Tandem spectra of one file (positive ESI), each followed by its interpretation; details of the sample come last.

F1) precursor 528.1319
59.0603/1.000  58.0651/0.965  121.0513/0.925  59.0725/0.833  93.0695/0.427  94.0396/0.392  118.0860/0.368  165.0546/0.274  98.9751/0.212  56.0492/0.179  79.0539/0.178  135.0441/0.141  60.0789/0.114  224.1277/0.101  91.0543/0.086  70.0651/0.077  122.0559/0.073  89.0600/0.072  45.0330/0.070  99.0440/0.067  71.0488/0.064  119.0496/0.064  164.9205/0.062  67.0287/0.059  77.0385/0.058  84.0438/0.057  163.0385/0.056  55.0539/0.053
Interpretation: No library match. Formula: undetermined. By mass alone: 94.0396 C4H4N3+, 59.0603 C2H7N2+, 58.0651 C3H8N+. Retention 3.4 min.

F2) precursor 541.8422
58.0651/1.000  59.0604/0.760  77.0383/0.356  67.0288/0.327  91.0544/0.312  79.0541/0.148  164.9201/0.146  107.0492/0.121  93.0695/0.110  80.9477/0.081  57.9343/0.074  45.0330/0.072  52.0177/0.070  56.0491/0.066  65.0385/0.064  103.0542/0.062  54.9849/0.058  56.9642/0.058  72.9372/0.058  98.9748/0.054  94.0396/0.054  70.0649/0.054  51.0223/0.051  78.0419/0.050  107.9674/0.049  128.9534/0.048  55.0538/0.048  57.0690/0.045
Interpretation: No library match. Formula: undetermined. By mass alone: 77.0383 C6H5+, 59.0604 C2H7N2+, 58.0651 C3H8N+. Retention 3.4 min.

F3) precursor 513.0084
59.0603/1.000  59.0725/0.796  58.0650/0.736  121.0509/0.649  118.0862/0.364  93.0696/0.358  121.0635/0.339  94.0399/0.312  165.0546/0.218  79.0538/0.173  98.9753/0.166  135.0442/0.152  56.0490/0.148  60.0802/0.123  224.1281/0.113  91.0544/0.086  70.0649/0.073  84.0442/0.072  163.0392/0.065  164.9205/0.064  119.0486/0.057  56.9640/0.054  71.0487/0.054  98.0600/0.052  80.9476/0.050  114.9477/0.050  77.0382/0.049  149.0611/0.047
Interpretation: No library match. Formula: undetermined. By mass alone: 118.0862 C5H12NO2+, 59.0603 C2H7N2+, 58.0650 C3H8N+. Retention 3.4 min.

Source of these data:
Organism listed for the study: Water
Run details: method: pre-defined method, reversed-phase LC-HRMS; material: river water passive sampler extract
Keywords: Network
